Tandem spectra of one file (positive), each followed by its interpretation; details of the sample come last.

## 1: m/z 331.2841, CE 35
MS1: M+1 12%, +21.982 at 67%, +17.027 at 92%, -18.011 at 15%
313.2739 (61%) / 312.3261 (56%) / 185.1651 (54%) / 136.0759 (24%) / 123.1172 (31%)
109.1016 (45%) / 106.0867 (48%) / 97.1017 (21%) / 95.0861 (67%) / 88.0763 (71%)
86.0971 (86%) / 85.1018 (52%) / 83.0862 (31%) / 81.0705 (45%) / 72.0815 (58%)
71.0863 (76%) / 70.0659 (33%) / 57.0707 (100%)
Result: Losses from the precursor: H2O to 313.2739. Fragments with one fitting formula: 123.1172 C9H15+, 109.1016 C8H13+, 106.0867 C4H12NO2+, 97.1017 C7H13+, 95.0861 C7H11+, 88.0763 C4H10NO+, 86.0971 C5H12N+, 85.1018 C6H13+, 83.0862 C6H11+, 81.0705 C6H9+, 72.0815 C4H10N+, 71.0863 C5H11+, 70.0659 C4H8N+. Often a marker: 86.0971 (leucine or isoleucine immonium), 70.0659 (proline immonium); isomers are possible. It comes off at 2.1 min.

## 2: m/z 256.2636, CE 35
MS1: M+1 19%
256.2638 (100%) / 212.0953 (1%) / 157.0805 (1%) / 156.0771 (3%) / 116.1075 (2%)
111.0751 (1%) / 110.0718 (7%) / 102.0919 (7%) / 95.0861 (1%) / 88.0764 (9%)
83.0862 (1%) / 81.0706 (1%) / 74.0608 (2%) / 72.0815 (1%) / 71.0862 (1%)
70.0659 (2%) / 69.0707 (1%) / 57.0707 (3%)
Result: [M+H]+ of C16H33NO; probably Palmitamide, CCCCCCCCCCCCCCCC(N)=O or a near isomer. Class: Fatty Acyls. (p = 0.83). It comes off at 2.3 min.
Assigned peaks: m/z 57.0707 C4H9+ loss of C12H25NO; m/z 69.0707 C5H9+ loss of C11H25NO; m/z 70.0659 C4H8N+ loss of C12H26O; m/z 71.0862 C5H11+ loss of C11H23NO; m/z 72.0815 C4H10N+ loss of C12H24O; m/z 74.0608 C3H8NO+ loss of C13H26; m/z 81.0706 C6H9+ loss of C10H25NO; m/z 83.0862 C6H11+ loss of C10H23NO; m/z 88.0764 C4H10NO+ loss of C12H24; m/z 95.0861 C7H11+ loss of C9H23NO; m/z 102.0919 C5H12NO+ loss of C11H22; m/z 116.1075 C6H14NO+ loss of C10H20; m/z 256.2638 C16H34NO+ precursor
Candidates for C16H33NO [M+H]+, with the chance of each: Palmitamide, CCCCCCCCCCCCCCCC(N)=O (0.83); not listed (0.17)

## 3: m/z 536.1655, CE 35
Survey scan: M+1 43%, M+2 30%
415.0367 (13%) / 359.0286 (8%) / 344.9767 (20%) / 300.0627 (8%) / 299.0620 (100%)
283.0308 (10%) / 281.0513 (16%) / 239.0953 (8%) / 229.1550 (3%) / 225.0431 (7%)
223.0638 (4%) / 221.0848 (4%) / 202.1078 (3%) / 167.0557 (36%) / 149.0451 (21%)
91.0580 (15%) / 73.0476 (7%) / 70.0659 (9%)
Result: Fragments with one fitting formula: 149.0451 C5H9O5+, 70.0659 C4H8N+. It comes off at 2.1 min.

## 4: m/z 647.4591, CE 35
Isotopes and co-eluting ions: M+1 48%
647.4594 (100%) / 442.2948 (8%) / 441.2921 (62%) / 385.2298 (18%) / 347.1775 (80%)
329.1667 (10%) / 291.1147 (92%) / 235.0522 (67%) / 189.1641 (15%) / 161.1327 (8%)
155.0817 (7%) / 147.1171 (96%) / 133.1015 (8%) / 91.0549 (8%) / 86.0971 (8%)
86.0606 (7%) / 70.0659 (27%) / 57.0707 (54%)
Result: Fragments with one fitting formula: 161.1327 C12H17+, 155.0817 C7H11N2O2+, 147.1171 C11H15+, 133.1015 C10H13+, 91.0549 C7H7+, 86.0971 C5H12N+, 86.0606 C4H8NO+, 70.0659 C4H8N+. Often a marker: 70.0659 (proline immonium); isomers are possible. It comes off at 2.3 min.

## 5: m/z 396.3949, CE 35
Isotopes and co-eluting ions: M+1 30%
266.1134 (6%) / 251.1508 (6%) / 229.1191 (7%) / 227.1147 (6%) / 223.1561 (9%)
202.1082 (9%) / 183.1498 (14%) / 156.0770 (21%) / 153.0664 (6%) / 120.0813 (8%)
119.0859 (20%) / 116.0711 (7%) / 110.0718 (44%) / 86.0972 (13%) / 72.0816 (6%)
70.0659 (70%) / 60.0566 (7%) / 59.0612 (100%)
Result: Fragments with one fitting formula: 156.0770 C6H10N3O2+, 153.0664 C7H9N2O2+, 120.0813 C8H10N+, 119.0859 C9H11+, 116.0711 C5H10NO2+, 110.0718 C5H8N3+, 86.0972 C5H12N+, 70.0659 C4H8N+. Often a marker: 110.0718 (histidine immonium), 70.0659 (proline immonium); isomers are possible. It comes off at 2.3 min.

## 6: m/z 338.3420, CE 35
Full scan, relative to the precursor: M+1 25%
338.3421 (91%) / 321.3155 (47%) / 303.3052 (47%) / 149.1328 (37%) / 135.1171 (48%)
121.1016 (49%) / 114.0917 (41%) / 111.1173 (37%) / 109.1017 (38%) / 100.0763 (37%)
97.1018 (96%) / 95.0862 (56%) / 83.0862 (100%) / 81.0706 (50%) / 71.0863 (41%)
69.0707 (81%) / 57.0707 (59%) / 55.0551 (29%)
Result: C22H44NO+; most likely C22H43NO as [M+H]+. No structure assigned. Class: Fatty Acyls. (p = 0.95). It comes off at 2.2 min.
Assigned peaks: m/z 55.0551 C4H7+; m/z 57.0707 C4H9+; m/z 69.0707 C5H9+; m/z 71.0863 C5H11+; m/z 81.0706 C6H9+; m/z 83.0862 C6H11+; m/z 95.0862 C7H11+; m/z 97.1018 C7H13+; m/z 100.0763 C5H10NO+; m/z 109.1017 C8H13+; m/z 111.1173 C8H15+; m/z 114.0917 C6H12NO+; m/z 121.1016 C9H13+; m/z 135.1171 C10H15+; m/z 149.1328 C11H17+ loss of C11H27NO; m/z 303.3052 C22H39+ loss of H2O + NH3; m/z 321.3155 C22H41O+ loss of NH3; m/z 338.3421 C22H44NO+ precursor

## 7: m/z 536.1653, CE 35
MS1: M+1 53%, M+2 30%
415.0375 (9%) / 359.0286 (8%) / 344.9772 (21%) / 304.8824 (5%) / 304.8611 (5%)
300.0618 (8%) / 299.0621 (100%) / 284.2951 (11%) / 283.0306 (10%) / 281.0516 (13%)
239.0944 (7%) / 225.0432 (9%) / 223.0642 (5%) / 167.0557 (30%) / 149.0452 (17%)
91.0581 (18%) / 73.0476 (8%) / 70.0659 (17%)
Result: Fragments with one fitting formula: 149.0452 C5H9O5+, 70.0659 C4H8N+. Often a marker: 70.0659 (proline immonium); isomers are possible. It comes off at 2.4 min.

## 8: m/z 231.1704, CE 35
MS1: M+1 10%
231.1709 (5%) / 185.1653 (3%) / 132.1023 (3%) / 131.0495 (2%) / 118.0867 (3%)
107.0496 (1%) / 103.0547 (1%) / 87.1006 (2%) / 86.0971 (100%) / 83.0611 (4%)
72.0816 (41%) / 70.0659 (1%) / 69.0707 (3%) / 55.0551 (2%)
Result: [M+H]+ of C11H22N2O3; a weak lead is H-Ile-Val-OH, CCC(C)C(N)C(=O)NC(C(=O)O)C(C)C or something close to it. (p = 0.57). It comes off at 2.1 min.
Assigned peaks: m/z 72.0816 C4H10N+ loss of C7H13NO3; m/z 86.0971 C5H12N+ loss of C6H11NO3; m/z 231.1709 C11H23N2O3+ precursor
Candidates for C11H22N2O3 [M+H]+, with the chance of each: H-Ile-Val-OH, CCC(C)C(N)C(=O)NC(C(=O)O)C(C)C (0.26); Leucylvaline, CC(C)CC(N)C(=O)NC(C(=O)O)C(C)C (0.06); not listed (0.68)

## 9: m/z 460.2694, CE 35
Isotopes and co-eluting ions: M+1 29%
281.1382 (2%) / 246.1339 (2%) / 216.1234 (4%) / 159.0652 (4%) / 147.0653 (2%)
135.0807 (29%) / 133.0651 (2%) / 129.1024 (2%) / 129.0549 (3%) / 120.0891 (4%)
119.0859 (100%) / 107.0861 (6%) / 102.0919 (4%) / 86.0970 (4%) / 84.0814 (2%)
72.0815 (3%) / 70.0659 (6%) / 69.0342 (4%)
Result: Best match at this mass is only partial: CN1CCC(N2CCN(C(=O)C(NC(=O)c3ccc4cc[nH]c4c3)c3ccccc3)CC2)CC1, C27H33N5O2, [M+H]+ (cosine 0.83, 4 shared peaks). Ranked ion formulas (unconfirmed): C26H38NO6+ (83% of fragment height). Assuming C26H38NO6+: assigned ions: 135.0807 C9H11O+, 119.0859 C9H11+, 107.0861 C8H11+, 70.0659 C4H8N+. It comes off at 2.3 min.

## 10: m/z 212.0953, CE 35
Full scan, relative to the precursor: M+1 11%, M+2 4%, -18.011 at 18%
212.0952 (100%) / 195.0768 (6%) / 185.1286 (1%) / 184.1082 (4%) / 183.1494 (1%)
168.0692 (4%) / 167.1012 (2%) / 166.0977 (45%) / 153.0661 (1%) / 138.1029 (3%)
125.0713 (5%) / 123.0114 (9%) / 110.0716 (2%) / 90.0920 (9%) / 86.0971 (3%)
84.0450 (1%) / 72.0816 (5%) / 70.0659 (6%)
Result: Tentative composition C7H18NO4S+. It comes off at 2.2 min.

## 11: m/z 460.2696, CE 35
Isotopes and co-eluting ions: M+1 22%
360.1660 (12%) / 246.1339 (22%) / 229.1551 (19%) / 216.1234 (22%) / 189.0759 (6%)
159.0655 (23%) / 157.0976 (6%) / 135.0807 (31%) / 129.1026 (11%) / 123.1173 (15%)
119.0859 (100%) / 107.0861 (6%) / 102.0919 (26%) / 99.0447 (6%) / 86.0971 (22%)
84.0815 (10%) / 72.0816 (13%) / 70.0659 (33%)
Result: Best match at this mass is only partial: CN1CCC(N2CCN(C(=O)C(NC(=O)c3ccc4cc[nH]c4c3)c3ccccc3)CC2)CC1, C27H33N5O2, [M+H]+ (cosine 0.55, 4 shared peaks). Ranked ion formulas (unconfirmed): C18H42N3O8S+ (96% of fragment height). Fragments with one fitting formula: 157.0976 C7H13N2O2+, 135.0807 C9H11O+, 129.1026 C6H13N2O+, 123.1173 C9H15+, 119.0859 C9H11+, 107.0861 C8H11+, 102.0919 C5H12NO+, 99.0447 C5H7O2+, 86.0971 C5H12N+, 84.0815 C5H10N+, 72.0816 C4H10N+, 70.0659 C4H8N+. Often a marker: 86.0971 (leucine or isoleucine immonium), 70.0659 (proline immonium); isomers are possible. It comes off at 2.1 min.

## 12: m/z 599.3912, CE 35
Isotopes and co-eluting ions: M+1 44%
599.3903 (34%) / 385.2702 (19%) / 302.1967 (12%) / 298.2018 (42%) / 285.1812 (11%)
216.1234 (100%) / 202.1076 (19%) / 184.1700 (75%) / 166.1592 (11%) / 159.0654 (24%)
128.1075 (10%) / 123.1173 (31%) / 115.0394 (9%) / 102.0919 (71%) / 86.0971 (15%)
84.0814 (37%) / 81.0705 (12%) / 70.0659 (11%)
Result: Tentative composition C31H55N2O9+. (p = 0.67). It comes off at 2.1 min.
Assigned peaks: m/z 70.0659 C4H8N+; m/z 81.0705 C6H9+; m/z 84.0814 C5H10N+; m/z 86.0971 C5H12N+; m/z 102.0919 C5H12NO+; m/z 115.0394 C5H7O3+; m/z 123.1173 C9H15+; m/z 128.1075 C7H14NO+; m/z 159.0654 C7H11O4+; m/z 166.1592 C11H20N+; m/z 184.1700 C11H22NO+; m/z 202.1076 C9H16NO4+; m/z 216.1234 C10H18NO4+; m/z 285.1812 C14H25N2O4+; m/z 298.2018 C16H28NO4+; m/z 302.1967 C15H28NO5+; m/z 385.2702 C20H37N2O5+; m/z 599.3903 C31H55N2O9+ precursor

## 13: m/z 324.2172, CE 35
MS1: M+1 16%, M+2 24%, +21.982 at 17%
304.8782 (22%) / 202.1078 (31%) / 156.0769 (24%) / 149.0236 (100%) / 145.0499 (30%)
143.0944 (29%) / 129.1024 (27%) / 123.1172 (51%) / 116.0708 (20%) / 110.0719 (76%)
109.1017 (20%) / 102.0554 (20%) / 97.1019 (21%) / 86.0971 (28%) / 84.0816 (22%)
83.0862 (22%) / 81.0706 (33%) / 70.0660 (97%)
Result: Tentative composition C18H30NO4+. (p = 0.83). It comes off at 2.3 min.
Assigned peaks: m/z 70.0660 C4H8N+; m/z 81.0706 C6H9+; m/z 83.0862 C6H11+; m/z 84.0816 C5H10N+; m/z 86.0971 C5H12N+; m/z 97.1019 C7H13+; m/z 102.0554 C4H8NO2+; m/z 109.1017 C8H13+; m/z 116.0708 C5H10NO2+; m/z 123.1172 C9H15+; m/z 145.0499 C6H9O4+ loss of C12H21N; m/z 149.0236 C8H5O3+ loss of C10H25NO; m/z 202.1078 C9H16NO4+ loss of C9H14

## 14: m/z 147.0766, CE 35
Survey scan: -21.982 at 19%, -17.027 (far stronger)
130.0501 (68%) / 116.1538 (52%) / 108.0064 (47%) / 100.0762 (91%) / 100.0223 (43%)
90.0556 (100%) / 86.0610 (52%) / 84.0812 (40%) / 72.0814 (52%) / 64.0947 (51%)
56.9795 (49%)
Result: C5H11N2O3+; most likely C5H10N2O3 as [M+H]+. No structure assigned. It comes off at 2.3 min.

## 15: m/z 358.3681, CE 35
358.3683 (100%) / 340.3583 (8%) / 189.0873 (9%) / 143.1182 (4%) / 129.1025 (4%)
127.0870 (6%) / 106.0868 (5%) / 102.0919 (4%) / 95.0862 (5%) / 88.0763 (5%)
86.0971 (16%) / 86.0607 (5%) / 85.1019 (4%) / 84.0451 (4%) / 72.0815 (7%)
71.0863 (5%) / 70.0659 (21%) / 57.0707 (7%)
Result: Tentative composition C22H48NO2+. (p = 0.69) The spectrum may be mixed. It comes off at 2.3 min.
Assigned peaks: m/z 57.0707 C4H9+; m/z 70.0659 C4H8N+; m/z 71.0863 C5H11+; m/z 72.0815 C4H10N+; m/z 85.1019 C6H13+; m/z 86.0607 C4H8NO+; m/z 86.0971 C5H12N+; m/z 88.0763 C4H10NO+; m/z 95.0862 C7H11+; m/z 102.0919 C5H12NO+; m/z 106.0868 C4H12NO2+; m/z 340.3583 C22H46NO+ loss of H2O; m/z 358.3683 C22H48NO2+ precursor
Candidates for C22H44O2 [M+NH4]+, with the chance of each: Butyl stearate, CCCCCCCCCCCCCCCCCC(=O)OCCCC (0.07); behenic-acid, CCCCCCCCCCCCCCCCCCCCCC(=O)O (0.03); not listed (0.90)

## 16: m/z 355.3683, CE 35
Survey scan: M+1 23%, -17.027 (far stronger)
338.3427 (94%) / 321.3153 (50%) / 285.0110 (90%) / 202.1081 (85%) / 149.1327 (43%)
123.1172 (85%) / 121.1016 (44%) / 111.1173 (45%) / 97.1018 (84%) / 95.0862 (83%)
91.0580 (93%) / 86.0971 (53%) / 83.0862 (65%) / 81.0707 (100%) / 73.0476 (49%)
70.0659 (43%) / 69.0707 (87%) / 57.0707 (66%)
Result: C22H47N2O+; most likely C22H43NO as [M+NH4]+. No structure assigned. (p = 0.75). It comes off at 2.1 min.
Assigned peaks: m/z 57.0707 C4H9+; m/z 69.0707 C5H9+; m/z 70.0659 C4H8N+; m/z 81.0707 C6H9+; m/z 83.0862 C6H11+; m/z 86.0971 C5H12N+; m/z 95.0862 C7H11+; m/z 97.1018 C7H13+; m/z 111.1173 C8H15+; m/z 121.1016 C9H13+; m/z 123.1172 C9H15+; m/z 149.1327 C11H17+; m/z 338.3427 C22H44NO+ loss of NH3

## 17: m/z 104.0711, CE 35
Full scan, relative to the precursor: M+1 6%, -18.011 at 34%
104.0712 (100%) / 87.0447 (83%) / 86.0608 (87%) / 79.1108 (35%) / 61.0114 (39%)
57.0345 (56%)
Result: C4H10NO2+; most likely C4H9NO2 as [M+H]+. No structure assigned. (p = 0.83). It comes off at 2.2 min.
Assigned peaks: m/z 57.0345 C3H5O+ loss of CH5NO; m/z 86.0608 C4H8NO+ loss of H2O; m/z 87.0447 C4H7O2+ loss of NH3; m/z 104.0712 C4H10NO2+ precursor
Candidates for C4H9NO2 [M+H]+, with the chance of each: 3-aminoisobutanoic acid, CC(CN)C(=O)O (0.37); HBA, CC(O)CC(N)=O (0.06); not listed (0.57)

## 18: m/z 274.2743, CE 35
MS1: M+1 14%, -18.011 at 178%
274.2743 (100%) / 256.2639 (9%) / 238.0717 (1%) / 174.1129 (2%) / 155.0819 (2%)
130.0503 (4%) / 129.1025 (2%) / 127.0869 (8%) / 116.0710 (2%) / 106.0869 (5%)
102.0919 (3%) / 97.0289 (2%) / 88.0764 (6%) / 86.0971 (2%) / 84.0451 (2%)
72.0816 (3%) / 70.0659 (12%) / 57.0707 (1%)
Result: [M+H]+ of C16H35NO2; a weak lead is Lauryldiethanolamine, CCCCCCCCCCCCN(CCO)CCO or something close to it. (p = 0.57). It comes off at 2.3 min.
Assigned peaks: m/z 57.0707 C4H9+; m/z 70.0659 C4H8N+; m/z 72.0816 C4H10N+; m/z 86.0971 C5H12N+ loss of C11H24O2; m/z 88.0764 C4H10NO+ loss of C12H26O; m/z 102.0919 C5H12NO+ loss of C11H24O; m/z 106.0869 C4H12NO2+ loss of C12H24; m/z 256.2639 C16H34NO+ loss of H2O; m/z 274.2743 C16H36NO2+ precursor
Candidates, with the chance of each: Lauryldiethanolamine, CCCCCCCCCCCCN(CCO)CCO as [M+H]+ (0.57); Palmitic acid, CCCCCCCCCCCCCCCC(=O)O as [M+NH4]+ (0.09); not listed (0.34)

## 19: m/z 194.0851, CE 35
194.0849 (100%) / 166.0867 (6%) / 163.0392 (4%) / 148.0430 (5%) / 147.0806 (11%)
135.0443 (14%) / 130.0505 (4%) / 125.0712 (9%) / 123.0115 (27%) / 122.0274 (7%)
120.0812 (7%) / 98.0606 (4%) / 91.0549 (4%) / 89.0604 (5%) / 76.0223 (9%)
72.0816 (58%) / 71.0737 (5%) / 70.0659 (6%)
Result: Tentative composition C7H16NO3S+. (p = 0.77). It comes off at 2.2 min.
Assigned peaks: m/z 70.0659 C4H8N+ loss of C3H8O3S; m/z 72.0816 C4H10N+ loss of C3H6O3S; m/z 76.0223 C2H6NS+ loss of C5H10O3; m/z 89.0604 C4H9O2+ loss of C3H7NOS; m/z 91.0549 C7H7+ loss of H9NO3S; m/z 98.0606 C5H8NO+ loss of C2H8O2S; m/z 122.0274 C3H8NO2S+ loss of C4H8O; m/z 123.0115 C3H7O3S+ loss of C4H9N; m/z 130.0505 C5H8NO3+ loss of C2H8S; m/z 148.0430 C5H10NO2S+ loss of C2H6O; m/z 194.0849 C7H16NO3S+ precursor
Candidates, with the chance of each: 3-[2-hydroxypropyl(methyl)amino]propane-1-sulfonic acid, CC(O)CN(C)CCCS(=O)(=O)O as [M+H-H2O]+ (0.15); C=C[N+](C)(C)CCCS(=O)(=O)O as [M]+ (in silico) (0.12); C[N+](C)(CCO)CCCS(=O)(=O)[O-] as [M+H-H2O]+ (0.05); not listed (0.68)

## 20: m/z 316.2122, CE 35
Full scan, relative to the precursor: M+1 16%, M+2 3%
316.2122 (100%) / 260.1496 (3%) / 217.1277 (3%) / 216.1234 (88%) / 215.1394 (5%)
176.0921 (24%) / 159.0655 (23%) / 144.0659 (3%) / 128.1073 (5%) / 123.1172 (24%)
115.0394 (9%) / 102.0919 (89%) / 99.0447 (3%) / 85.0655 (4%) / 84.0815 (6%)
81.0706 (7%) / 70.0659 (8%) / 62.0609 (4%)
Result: Tentatively COC(=O)CCC(=O)OCCN1C(C)(C)CC(O)CC1(C)C (C16H29NO5, [M+H]+). Class: Fatty Acyls. (p = 0.61). It comes off at 2.3 min.
Assigned peaks: m/z 70.0659 C4H8N+; m/z 81.0706 C6H9+; m/z 84.0815 C5H10N+; m/z 85.0655 C5H9O+; m/z 102.0919 C5H12NO+; m/z 115.0394 C5H7O3+; m/z 123.1172 C9H15+ loss of C7H15NO5; m/z 128.1073 C7H14NO+ loss of C9H16O4; m/z 159.0655 C7H11O4+ loss of C9H19NO; m/z 176.0921 C7H14NO4+ loss of C9H16O; m/z 216.1234 C10H18NO4+ loss of C6H12O; m/z 316.2122 C16H30NO5+ precursor
Candidates for C16H29NO5 [M+H]+, with the chance of each: COC(=O)CCC(=O)OCCN1C(C)(C)CC(O)CC1(C)C (0.61); C=C(CC(=O)OC)OOCCN1C(C)(C)CC(O)CC1(C)C (0.07); COC(=O)CCC(=O)OCCN1C(C)(C)CCC(O)C1(C)C (0.05); not listed (0.27)

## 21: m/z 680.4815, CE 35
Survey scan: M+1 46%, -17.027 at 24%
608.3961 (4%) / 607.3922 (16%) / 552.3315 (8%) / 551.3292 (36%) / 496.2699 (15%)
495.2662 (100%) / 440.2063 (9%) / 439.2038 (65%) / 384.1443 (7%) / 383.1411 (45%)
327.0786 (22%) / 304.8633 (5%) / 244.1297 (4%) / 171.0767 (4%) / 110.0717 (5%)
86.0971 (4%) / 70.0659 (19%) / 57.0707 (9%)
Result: Likely Tris(2,4-di-tert-butylphenyl)phosphate, CC(C)(C)c1ccc(OP(=O)(Oc2ccc(C(C)(C)C)cc2C(C)(C)C)Oc2ccc(C(C)(C)C)cc2C(C)(C)C)c(C(C)(C)C)c1 (C42H63O4P, [M+NH4]+). Class: Organic phosphoric acids and derivatives. (p = 0.83). It comes off at 2.3 min.
Assigned peaks: m/z 57.0707 C4H9+ from *C(C)(C)C; m/z 327.0786 C18H16O4P+; m/z 383.1411 C22H24O4P+; m/z 439.2038 C26H32O4P+; m/z 495.2662 C30H40O4P+ loss of C12H27N; m/z 551.3292 C34H48O4P+ loss of C8H19N; m/z 607.3922 C38H56O4P+ loss of C4H11N
Candidates for C42H63O4P [M+NH4]+, with the chance of each: Tris(2,4-di-tert-butylphenyl)phosphate, CC(C)(C)c1ccc(OP(=O)(Oc2ccc(C(C)(C)C)cc2C(C)(C)C)Oc2ccc(C(C)(C)C)cc2C(C)(C)C)c(C(C)(C)C)c1 (0.83); not listed (0.17)

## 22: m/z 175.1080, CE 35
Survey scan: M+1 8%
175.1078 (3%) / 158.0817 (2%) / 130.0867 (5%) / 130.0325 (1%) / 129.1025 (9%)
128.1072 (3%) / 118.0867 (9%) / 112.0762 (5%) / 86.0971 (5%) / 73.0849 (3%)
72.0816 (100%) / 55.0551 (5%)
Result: [M+H]+ of C7H14N2O3; a weak lead is Gly-Val, CC(C)C(NC(=O)CN)C(=O)O or something close to it. Class: Carboxylic acids and derivatives. (p = 0.56). It comes off at 2.2 min.
Assigned peaks: m/z 55.0551 C4H7+ loss of C3H8N2O3; m/z 72.0816 C4H10N+ loss of C3H5NO3; m/z 86.0971 C5H12N+ loss of C2H3NO3; m/z 112.0762 C6H10NO+ loss of CH5NO2; m/z 118.0867 C5H12NO2+ loss of C2H3NO; m/z 129.1025 C6H13N2O+ loss of CH2O2; m/z 130.0867 C6H12NO2+ loss of CH3NO; m/z 175.1078 C7H15N2O3+ precursor
Candidates for C7H14N2O3 [M+H]+, with the chance of each: Gly-Val, CC(C)C(NC(=O)CN)C(=O)O (0.56); Glycylnorvaline, CCCC(NC(=O)CN)C(=O)O (0.04); not listed (0.40)

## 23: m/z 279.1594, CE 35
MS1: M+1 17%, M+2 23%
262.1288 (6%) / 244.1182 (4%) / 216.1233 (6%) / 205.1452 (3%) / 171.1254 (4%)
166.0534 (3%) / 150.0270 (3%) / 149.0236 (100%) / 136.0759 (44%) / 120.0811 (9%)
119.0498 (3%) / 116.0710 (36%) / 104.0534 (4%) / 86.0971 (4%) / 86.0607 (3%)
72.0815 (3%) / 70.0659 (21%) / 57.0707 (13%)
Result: Fragments with one fitting formula: 149.0236 C8H5O3+, 120.0811 C8H10N+, 116.0710 C5H10NO2+, 70.0659 C4H8N+. Often a marker: 149.0236 (phthalate), 70.0659 (proline immonium); isomers are possible. It comes off at 2.2 min.

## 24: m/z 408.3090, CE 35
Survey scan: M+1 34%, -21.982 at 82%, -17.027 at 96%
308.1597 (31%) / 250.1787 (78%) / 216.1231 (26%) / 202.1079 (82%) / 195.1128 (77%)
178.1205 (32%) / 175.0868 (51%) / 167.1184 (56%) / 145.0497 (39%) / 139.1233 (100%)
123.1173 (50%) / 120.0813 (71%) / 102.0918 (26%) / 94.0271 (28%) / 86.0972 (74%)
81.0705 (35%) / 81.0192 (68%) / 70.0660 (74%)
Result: Fragments with one fitting formula: 167.1184 C9H15N2O+, 139.1233 C8H15N2+, 123.1173 C9H15+, 120.0813 C8H10N+, 102.0918 C5H12NO+, 86.0972 C5H12N+, 81.0705 C6H9+, 70.0660 C4H8N+. Often a marker: 120.0813 (phenylalanine immonium), 86.0972 (leucine or isoleucine immonium), 70.0660 (proline immonium); isomers are possible. It comes off at 2.1 min.

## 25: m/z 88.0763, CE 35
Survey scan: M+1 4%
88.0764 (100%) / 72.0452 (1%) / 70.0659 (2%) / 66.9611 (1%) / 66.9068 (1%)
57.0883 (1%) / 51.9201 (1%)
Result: Losses from the precursor: H2O to 70.0659. Fragments with one fitting formula: 72.0452 C3H6NO+, 70.0659 C4H8N+. Often a marker: 70.0659 (proline immonium); isomers are possible. It comes off at 2.3 min.

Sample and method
Organism or sample type: Bacteroides thetaiotaomicron
Acquired on: Thermo Q-Exactive HF
Study design: Stable isotope-resolved metabolomics of polyamine biosynthesis by gut microbes. Fecal microbes from healthy humans and mice, and single Bacteroides strains, were incubated anaerobically with 13C-labelled inulin. Human and mouse microbiomes are compared.
This injection: strain: ATCC 29148; treatment: 13C-labelled inulin tracer; material: microbial cells; time: 24 h; method: HILIC-HRMS
Dataset: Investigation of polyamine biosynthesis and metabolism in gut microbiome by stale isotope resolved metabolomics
